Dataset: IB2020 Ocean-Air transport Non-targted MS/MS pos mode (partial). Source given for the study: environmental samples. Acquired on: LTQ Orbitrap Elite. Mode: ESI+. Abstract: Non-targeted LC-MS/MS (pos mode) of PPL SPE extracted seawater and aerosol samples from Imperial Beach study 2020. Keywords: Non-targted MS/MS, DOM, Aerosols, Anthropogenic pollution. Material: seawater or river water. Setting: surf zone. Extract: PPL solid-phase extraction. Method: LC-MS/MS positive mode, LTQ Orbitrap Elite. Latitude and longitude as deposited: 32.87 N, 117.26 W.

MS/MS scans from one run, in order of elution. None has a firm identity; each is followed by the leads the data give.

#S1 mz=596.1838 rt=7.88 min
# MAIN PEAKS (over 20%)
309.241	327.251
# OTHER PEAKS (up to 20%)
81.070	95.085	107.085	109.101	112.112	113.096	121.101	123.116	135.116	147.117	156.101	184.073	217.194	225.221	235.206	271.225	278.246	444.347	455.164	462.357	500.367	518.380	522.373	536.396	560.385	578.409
Neutral losses: C2H8NO4P to 455.164. Fragments with one fitting formula: 156.101 C8H14NO2+, 147.117 C11H15+, 135.116 C10H15+, 123.116 C9H15+, 121.101 C9H13+, 113.096 C7H13O+, 112.112 C7H14N+, 109.101 C8H13+, 95.085 C7H11+, 81.070 C6H9+. No confident formula. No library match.

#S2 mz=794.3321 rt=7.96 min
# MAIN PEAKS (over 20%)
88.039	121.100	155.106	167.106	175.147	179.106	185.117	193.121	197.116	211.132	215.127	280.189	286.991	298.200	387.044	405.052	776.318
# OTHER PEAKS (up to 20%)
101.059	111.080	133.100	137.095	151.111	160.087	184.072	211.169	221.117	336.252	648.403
Neutral losses: H2O to 776.318. Fragments with one fitting formula: 155.106 C9H15O2+, 151.111 C10H15O+, 133.100 C10H13+, 121.100 C9H13+, 111.080 C7H11O+, 101.059 C5H9O2+, 88.039 C3H6NO2+. No confident formula. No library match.

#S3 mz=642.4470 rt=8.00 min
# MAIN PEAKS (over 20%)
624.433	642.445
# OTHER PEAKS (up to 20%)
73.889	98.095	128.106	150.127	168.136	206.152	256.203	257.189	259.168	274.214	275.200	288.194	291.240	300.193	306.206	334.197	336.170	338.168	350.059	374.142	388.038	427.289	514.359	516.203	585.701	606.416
Tentative composition C37H60N3O6+. (p = 0.80).
Peak assignments: 642.445 precursor; 624.433 C37H58N3O5+; 336.170 C20H22N3O2+; 306.206 C18H28NO3+; 288.194 C18H26NO2+; 275.200 C18H27O2+; 257.189 C18H25O+; 150.127 C10H16N+; 128.106 C7H14NO+

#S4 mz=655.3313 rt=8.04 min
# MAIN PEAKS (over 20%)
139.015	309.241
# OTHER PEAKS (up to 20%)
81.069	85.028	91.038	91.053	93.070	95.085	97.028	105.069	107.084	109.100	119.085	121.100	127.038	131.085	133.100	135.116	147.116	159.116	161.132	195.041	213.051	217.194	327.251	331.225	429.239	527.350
Neutral losses: C12H20O10 to 331.225. Fragments with one fitting formula: 161.132 C12H17+, 159.116 C12H15+, 147.116 C11H15+, 135.116 C10H15+, 133.100 C10H13+, 131.085 C10H11+, 127.038 C6H7O3+, 121.100 C9H13+, 119.085 C9H11+, 105.069 C8H9+, 97.028 C5H5O2+, 95.085 C7H11+, 93.070 C7H9+, 91.053 C7H7+, 91.038 C3H7O3+, 85.028 C4H5O2+, 81.069 C6H9+. No confident formula. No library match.

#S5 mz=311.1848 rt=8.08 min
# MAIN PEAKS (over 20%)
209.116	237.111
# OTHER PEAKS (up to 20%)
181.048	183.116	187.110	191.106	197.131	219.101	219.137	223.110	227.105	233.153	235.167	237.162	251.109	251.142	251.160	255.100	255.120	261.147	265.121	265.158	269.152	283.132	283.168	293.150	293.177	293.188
Likely formula C17H26O5 ([M+H]+, ion C17H27O5+). (p = 0.79).
Peak assignments: 237.111 C13H17O4+; 209.116 C12H17O3+

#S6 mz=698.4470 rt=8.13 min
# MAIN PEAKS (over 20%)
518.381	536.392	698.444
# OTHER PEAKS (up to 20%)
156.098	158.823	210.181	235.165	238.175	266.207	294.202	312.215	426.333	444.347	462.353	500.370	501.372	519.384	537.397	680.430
Neutral losses: C6H10O5 to 536.392, C6H12O6 to 518.381. No confident formula. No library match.

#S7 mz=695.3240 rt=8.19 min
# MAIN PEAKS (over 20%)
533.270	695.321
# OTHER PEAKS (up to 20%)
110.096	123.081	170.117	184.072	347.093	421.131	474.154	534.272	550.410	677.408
Tentative composition C33H52NaO14+. This scan alone may not settle the call. (p = 0.79).
Peak assignments: 695.321 precursor; 533.270 C27H42NaO9+; 347.093 C12H20NaO10+

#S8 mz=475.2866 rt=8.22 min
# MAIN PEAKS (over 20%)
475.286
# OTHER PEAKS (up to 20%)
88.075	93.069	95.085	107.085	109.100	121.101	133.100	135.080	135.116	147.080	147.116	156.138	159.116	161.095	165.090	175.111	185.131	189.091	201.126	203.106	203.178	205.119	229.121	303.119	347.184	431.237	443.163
Tentative composition C22H44NaO9+. This ion alone may not settle the call. (p = 0.87).
Peak assignments: 475.286 precursor; 229.121 C15H17O2+; 203.178 C15H23+; 203.106 C13H15O2+; 201.126 C14H17O+; 189.091 C12H13O2+; 185.131 C14H17+; 175.111 C12H15O+; 165.090 C10H13O2+; 161.095 C11H13O+; 159.116 C12H15+; 147.116 C11H15+; 147.080 C10H11O+; 135.116 C10H15+; 135.080 C9H11O+; 133.100 C10H13+; 121.101 C9H13+; 109.100 C8H13+; 107.085 C8H11+; 95.085 C7H11+; 93.069 C7H9+

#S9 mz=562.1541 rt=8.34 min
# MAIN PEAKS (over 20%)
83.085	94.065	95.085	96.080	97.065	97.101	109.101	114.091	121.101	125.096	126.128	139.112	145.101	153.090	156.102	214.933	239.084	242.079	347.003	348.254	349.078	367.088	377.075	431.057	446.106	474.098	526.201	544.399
Fragments with one fitting formula: 145.101 C11H13+, 125.096 C8H13O+, 121.101 C9H13+, 114.091 C6H12NO+, 109.101 C8H13+, 97.101 C7H13+, 97.065 C6H9O+, 96.080 C6H10N+, 95.085 C7H11+, 94.065 C6H8N+, 83.085 C6H11+. No confident formula. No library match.

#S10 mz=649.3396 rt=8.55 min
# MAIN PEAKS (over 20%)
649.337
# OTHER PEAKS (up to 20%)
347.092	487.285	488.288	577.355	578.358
Likely formula C29H54O14 ([M+Na]+, ion C29H54NaO14+). Likely class: Glycerolipids. (p = 0.98).
Peak assignments: 649.337 precursor; 487.285 C23H44NaO9+; 347.092 C12H20NaO10+

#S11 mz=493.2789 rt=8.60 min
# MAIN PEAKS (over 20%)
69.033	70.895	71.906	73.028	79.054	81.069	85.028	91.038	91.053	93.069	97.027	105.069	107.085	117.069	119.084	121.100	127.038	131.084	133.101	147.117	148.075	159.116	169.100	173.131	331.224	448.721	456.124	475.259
Tentative composition C27H41O8+. (p = 0.63).
Peak assignments: 173.131 C13H17+; 169.100 C13H13+; 159.116 C12H15+; 147.117 C11H15+; 133.101 C10H13+; 131.084 C10H11+; 127.038 C6H7O3+; 121.100 C9H13+; 119.084 C9H11+; 117.069 C9H9+; 107.085 C8H11+; 105.069 C8H9+; 97.027 C5H5O2+; 93.069 C7H9+; 91.053 C7H7+; 91.038 C3H7O3+; 85.028 C4H5O2+; 81.069 C6H9+; 79.054 C6H7+; 73.028 C3H5O2+; 69.033 C4H5O+

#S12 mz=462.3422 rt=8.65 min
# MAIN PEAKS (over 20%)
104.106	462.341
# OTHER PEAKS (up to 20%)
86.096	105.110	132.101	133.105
Tentatively LDGCC 14:0, CCCCCCCCCCCCCC(=O)OCC(O)COC(OCC[N+](C)(C)C)C(=O)[O-] or a related isomer (C24H47NO7, [M+H]+). (p = 0.63).
Possible structures for C24H47NO7 [M+H]+ (probability): LDGCC 14:0, CCCCCCCCCCCCCC(=O)OCC(O)COC(OCC[N+](C)(C)C)C(=O)[O-], p=0.63; other, p=0.37
Peak assignments: 462.341 precursor; 132.101 C6H14NO2+; 104.106 C5H14NO+

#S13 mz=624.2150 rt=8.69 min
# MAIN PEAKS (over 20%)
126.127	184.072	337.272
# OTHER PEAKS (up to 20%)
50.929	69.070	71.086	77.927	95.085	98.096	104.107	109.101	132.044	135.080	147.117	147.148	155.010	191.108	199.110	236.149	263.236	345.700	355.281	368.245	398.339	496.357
Fragments with one fitting formula: 147.117 C11H15+, 135.080 C9H11O+, 126.127 C8H16N+, 109.101 C8H13+, 104.107 C5H14NO+, 98.096 C6H12N+, 95.085 C7H11+, 71.086 C5H11+, 69.070 C5H9+. Commonly read as 104.107 (choline), though other structures fit. No confident formula. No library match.

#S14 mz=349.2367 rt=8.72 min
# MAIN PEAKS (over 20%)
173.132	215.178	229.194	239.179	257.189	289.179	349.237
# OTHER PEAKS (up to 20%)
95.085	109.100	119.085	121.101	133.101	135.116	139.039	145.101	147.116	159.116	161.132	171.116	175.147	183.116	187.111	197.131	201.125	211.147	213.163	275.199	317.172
Likely formula C21H32O4 ([M+H]+, ion C21H33O4+). (p = 0.73).
Peak assignments: 349.237 precursor; 289.179 C18H25O3+; 275.199 C18H27O2+; 257.189 C18H25O+; 239.179 C18H23+; 229.194 C17H25+; 215.178 C16H23+; 213.163 C16H21+; 187.111 C13H15O+; 183.116 C14H15+; 175.147 C13H19+; 173.132 C13H17+; 171.116 C13H15+; 161.132 C12H17+; 159.116 C12H15+; 147.116 C11H15+; 145.101 C11H13+; 139.039 C7H7O3+; 135.116 C10H15+; 133.101 C10H13+; 121.101 C9H13+; 119.085 C9H11+; 109.100 C8H13+; 95.085 C7H11+

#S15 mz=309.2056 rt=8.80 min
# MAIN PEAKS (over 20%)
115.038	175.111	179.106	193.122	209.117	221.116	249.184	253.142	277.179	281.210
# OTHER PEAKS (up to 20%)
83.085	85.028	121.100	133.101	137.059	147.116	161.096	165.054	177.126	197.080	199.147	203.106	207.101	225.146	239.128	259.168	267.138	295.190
Likely formula C18H28O4 ([M+H]+, ion C18H29O4+). (p = 0.75).
Peak assignments: 295.190 C17H27O4+; 281.210 C17H29O3+; 277.179 C17H25O3+; 259.168 C17H23O2+; 253.142 C14H21O4+; 249.184 C16H25O2+; 221.116 C13H17O3+; 209.117 C12H17O3+; 207.101 C12H15O3+; 199.147 C15H19+; 197.080 C10H13O4+; 193.122 C12H17O2+; 179.106 C11H15O2+; 177.126 C12H17O+; 175.111 C12H15O+; 165.054 C9H9O3+; 161.096 C11H13O+; 147.116 C11H15+; 137.059 C8H9O2+; 133.101 C10H13+; 121.100 C9H13+; 115.038 C5H7O3+; 85.028 C4H5O2+; 83.085 C6H11+

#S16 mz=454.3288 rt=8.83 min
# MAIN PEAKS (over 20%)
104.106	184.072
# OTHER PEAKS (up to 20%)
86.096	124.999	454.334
Probably LPC O-14:0, C22H48NO6P, as [M+H]+. (p = 0.80).
Peak assignments: 184.072 C5H15NO4P+; 124.999 C2H6O4P+; 104.106 C5H14NO+; 86.096 C5H12N+

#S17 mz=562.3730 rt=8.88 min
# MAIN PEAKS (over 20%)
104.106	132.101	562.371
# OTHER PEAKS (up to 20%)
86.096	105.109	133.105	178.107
Tentatively LDGCC 22:6, CCC=CCC=CCC=CCC=CCC=CCC=CCCC(=O)OCC(O)COC(OCC[N+](C)(C)C)C(=O)[O-] or a related isomer (C32H51NO7, [M+H]+). (p = 0.65).
Possible structures for C32H51NO7 [M+H]+ (probability): LDGCC 22:6, CCC=CCC=CCC=CCC=CCC=CCC=CCCC(=O)OCC(O)COC(OCC[N+](C)(C)C)C(=O)[O-], p=0.65; CCC=CCC=CCC=CCC=CCC=CCC=CCCC(=O)OC(CO)COC(OCC[N+](C)(C)C)C(=O)[O-] (in silico), p=0.03; other, p=0.32
Peak assignments: 562.371 precursor; 178.107 C7H16NO4+; 132.101 C6H14NO2+; 104.106 C5H14NO+

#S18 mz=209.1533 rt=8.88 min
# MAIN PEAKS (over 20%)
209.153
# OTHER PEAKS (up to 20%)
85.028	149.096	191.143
Likely formula C13H20O2 ([M+H]+, ion C13H21O2+). (p = 0.82).
Possible structures for C13H20O2 [M+H]+ (probability): 1-(2,6,6-trimethylcyclohex-2-en-1-yl)butane-1,3-dione, CC(=O)CC(=O)C1C(C)=CCCC1(C)C, p=0.28; 1-(2,6,6-trimethylcyclohex-3-en-1-yl)butane-1,3-dione, CC(=O)CC(=O)C1C(C)C=CCC1(C)C, p=0.16; 1-(2,2-dimethyl-6-methylidenecyclohexyl)butane-1,3-dione, C=C1CCCC(C)(C)C1C(=O)CC(C)=O, p=0.05; other, p=0.51
Peak assignments: 209.153 precursor; 191.143 C13H19O+; 149.096 C10H13O+; 85.028 C4H5O2+

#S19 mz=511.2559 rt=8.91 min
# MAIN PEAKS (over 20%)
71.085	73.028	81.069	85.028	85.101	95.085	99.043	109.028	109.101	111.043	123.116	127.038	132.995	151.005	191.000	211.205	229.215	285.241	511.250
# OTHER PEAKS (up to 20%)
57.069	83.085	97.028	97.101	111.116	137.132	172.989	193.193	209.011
Tentatively the lipid SQMG 14:0 (C23H44O11S, [M+H-H2O]+). (p = 0.51).
Peak assignments: 511.250 precursor; 285.241 C17H33O3+; 229.215 C14H29O2+; 211.205 C14H27O+; 209.011 C6H9O6S+; 193.193 C14H25+; 191.000 C6H7O5S+; 172.989 C6H5O4S+; 151.005 C4H7O4S+; 137.132 C10H17+; 132.995 C4H5O3S+; 127.038 C6H7O3+; 123.116 C9H15+; 111.116 C8H15+; 111.043 C6H7O2+; 109.101 C8H13+; 109.028 C6H5O2+; 99.043 C5H7O2+; 97.101 C7H13+; 97.028 C5H5O2+; 95.085 C7H11+; 85.101 C6H13+; 85.028 C4H5O2+; 83.085 C6H11+; 81.069 C6H9+; 73.028 C3H5O2+; 71.085 C5H11+; 57.069 C4H9+
